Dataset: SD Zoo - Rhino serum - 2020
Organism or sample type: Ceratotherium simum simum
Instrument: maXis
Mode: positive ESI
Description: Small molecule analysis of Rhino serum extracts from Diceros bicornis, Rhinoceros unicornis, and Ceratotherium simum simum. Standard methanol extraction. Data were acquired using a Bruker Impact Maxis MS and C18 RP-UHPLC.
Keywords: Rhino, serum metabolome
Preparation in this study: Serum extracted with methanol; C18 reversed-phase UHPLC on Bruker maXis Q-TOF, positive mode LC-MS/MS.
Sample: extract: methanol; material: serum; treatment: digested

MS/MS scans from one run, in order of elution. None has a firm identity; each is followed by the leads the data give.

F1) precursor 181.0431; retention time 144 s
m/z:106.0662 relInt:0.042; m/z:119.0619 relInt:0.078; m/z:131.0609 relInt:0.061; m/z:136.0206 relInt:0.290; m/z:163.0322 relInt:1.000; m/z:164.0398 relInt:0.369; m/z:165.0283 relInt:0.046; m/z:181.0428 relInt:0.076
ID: Neutral losses: H2O to 163.0322. Low-mass fragments fit 131.0609 C8H7N2+. No formula scored well. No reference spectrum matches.

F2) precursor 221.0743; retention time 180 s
m/z:131.0620 relInt:0.083; m/z:133.0771 relInt:0.120 label:C8H9N2+ (C3H4OS lost); m/z:144.0810 relInt:0.219 label:C10H10N+ (CH3NOS lost); m/z:157.0738 relInt:0.050; m/z:163.0319 relInt:0.151 label:C8H7N2S+ (C3H6O lost); m/z:164.0401 relInt:1.000 label:C8H8N2S+•; m/z:165.0476 relInt:0.237; m/z:170.0810 relInt:0.161; m/z:180.0361 relInt:0.080; m/z:203.0629 relInt:0.052; m/z:221.0739 relInt:0.172 label:C11H13N2OS+ precursor
ID: Tentative composition C11H13N2OS+. This spectrum alone may not be enough to confirm it.

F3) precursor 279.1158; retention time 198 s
m/z:97.0651 relInt:0.159 label:C6H9O+; m/z:115.0760 relInt:0.083 label:C6H11O2+; m/z:124.0888 relInt:0.075; m/z:156.0088 relInt:0.054; m/z:159.0652 relInt:0.056; m/z:163.0333 relInt:0.079 label:C8H7N2S+; m/z:164.0406 relInt:0.343 label:C8H8N2S+•; m/z:165.0483 relInt:1.000; m/z:166.0492 relInt:0.070; m/z:167.0396 relInt:0.080; m/z:201.0485 relInt:0.052 label:C11H9N2S+ (C3H10O2 lost); m/z:221.0749 relInt:0.562 label:C11H13N2OS+ (C3H6O lost); m/z:222.0779 relInt:0.142
ID: Ion C14H19N2O2S+, likely [M+H]+ of C14H18N2O2S; structure open.

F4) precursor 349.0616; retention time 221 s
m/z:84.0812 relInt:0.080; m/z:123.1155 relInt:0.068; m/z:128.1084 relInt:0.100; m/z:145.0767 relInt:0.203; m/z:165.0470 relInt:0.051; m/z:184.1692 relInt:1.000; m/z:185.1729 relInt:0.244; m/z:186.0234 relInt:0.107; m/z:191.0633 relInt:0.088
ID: Low-mass fragments fit 145.0767 C9H9N2+, 84.0812 C5H10N+. No formula scored well. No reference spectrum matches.

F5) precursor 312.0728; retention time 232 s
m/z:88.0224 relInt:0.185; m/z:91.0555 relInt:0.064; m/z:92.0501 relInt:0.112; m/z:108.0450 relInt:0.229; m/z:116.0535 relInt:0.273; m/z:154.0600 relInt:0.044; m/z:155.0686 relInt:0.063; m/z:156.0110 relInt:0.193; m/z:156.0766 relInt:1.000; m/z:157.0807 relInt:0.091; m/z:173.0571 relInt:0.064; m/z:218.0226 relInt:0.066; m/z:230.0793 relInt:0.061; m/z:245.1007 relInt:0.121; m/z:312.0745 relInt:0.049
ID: Low-mass fragments fit 156.0766 C6H10N3O2+, 108.0450 C6H6NO+, 92.0501 C6H6N+. No formula scored well. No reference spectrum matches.

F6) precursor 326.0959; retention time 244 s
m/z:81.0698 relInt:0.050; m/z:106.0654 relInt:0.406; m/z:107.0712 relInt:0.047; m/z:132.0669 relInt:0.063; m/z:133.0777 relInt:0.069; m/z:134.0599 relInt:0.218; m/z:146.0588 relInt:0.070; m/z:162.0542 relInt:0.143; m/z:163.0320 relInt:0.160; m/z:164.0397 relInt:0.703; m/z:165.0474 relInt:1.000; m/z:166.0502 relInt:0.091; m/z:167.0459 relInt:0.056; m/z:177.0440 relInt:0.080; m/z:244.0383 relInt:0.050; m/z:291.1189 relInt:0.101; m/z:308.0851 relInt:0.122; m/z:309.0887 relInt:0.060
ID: Neutral losses: H2O to 308.0851. Low-mass fragments fit 106.0654 C7H8N+, 81.0698 C6H9+. No formula scored well. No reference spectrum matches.

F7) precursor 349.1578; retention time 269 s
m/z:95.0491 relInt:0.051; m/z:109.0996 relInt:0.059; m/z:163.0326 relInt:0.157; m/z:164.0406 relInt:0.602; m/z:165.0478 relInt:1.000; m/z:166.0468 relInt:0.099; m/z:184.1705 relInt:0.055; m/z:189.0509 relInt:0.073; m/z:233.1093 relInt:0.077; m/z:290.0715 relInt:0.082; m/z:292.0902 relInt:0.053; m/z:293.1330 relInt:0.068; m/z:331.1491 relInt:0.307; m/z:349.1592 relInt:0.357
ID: Neutral losses: H2O to 331.1491. Candidate ion formulas, none certain: C18H25N2O3S+ (79% of fragment height). If right, neutral C18H24N2O3S, [M+H]+. Under C18H25N2O3S+: fragment formulas: 331.1491 C18H23N2O2S+, 293.1330 C15H21N2O2S+, 163.0326 C8H7N2S+, 95.0491 C6H7O+. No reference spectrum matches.

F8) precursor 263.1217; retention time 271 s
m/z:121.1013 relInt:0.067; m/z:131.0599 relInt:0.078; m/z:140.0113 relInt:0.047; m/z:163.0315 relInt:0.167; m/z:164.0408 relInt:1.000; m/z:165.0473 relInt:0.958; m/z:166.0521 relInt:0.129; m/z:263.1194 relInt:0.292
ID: Low-mass fragments fit 131.0599 C8H7N2+, 121.1013 C9H13+. No formula scored well. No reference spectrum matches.

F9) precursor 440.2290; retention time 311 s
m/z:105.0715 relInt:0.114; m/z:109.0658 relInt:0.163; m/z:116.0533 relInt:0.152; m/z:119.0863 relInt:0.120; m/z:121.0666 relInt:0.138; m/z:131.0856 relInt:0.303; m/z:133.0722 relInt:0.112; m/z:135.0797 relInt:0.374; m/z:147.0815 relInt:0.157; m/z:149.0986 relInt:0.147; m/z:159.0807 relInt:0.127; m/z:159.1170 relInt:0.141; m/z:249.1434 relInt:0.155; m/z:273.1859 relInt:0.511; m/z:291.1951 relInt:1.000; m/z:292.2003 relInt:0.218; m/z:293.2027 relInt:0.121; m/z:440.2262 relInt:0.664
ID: Low-mass fragments fit 159.1170 C12H15+, 131.0856 C10H11+, 119.0863 C9H11+. No formula scored well. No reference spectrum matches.

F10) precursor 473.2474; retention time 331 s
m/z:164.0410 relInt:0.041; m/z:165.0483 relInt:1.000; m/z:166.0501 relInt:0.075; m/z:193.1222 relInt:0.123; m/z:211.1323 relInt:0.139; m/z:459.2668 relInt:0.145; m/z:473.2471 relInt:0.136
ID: Candidate ion formulas, none certain: C26H37N2O4S+ (69% of fragment height). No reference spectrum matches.

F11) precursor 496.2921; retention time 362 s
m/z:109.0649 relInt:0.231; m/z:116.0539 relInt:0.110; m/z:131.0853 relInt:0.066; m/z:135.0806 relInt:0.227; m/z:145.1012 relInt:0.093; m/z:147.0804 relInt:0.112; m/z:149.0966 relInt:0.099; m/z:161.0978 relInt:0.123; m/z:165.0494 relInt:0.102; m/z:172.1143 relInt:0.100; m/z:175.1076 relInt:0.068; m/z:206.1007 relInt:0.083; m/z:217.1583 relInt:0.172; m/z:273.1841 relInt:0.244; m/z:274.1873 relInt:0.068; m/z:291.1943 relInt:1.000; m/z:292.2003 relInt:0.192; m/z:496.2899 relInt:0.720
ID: Low-mass fragments fit 149.0966 C10H13O+, 145.1012 C11H13+, 135.0806 C9H11O+, 131.0853 C10H11+, 109.0649 C7H9O+. No formula scored well. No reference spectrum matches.

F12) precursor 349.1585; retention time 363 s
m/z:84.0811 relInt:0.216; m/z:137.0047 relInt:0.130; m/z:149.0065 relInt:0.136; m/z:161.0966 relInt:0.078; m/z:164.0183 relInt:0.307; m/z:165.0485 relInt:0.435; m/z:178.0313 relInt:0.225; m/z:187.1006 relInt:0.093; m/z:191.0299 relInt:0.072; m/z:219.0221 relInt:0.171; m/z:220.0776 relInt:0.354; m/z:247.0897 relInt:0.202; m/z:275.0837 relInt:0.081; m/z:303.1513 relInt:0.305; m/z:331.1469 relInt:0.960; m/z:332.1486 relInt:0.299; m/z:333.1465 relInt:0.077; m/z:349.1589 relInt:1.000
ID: Low-mass fragments fit 84.0811 C5H10N+. No formula scored well. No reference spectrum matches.

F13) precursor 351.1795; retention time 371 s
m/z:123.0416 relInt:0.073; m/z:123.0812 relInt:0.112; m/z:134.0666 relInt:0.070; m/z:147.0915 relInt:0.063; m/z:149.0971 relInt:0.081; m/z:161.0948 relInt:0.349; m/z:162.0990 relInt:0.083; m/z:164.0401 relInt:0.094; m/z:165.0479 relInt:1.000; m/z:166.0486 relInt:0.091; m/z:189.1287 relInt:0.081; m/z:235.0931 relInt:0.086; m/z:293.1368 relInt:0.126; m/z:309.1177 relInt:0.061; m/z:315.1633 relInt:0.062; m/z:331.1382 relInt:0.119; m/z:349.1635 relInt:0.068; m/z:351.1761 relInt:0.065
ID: Tentative composition C17H28NaO6+. This spectrum alone may not be enough to confirm it. Much of the strong signal is not assigned to this ion.

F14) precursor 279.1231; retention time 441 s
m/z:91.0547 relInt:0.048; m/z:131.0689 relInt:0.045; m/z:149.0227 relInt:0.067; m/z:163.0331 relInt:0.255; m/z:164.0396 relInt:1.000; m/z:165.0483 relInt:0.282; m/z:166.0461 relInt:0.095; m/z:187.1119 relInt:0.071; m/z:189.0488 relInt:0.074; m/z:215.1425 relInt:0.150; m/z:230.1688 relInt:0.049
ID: Tentative composition C15H19O5+. This spectrum alone may not be enough to confirm it. Much of the strong signal is not assigned to this ion.
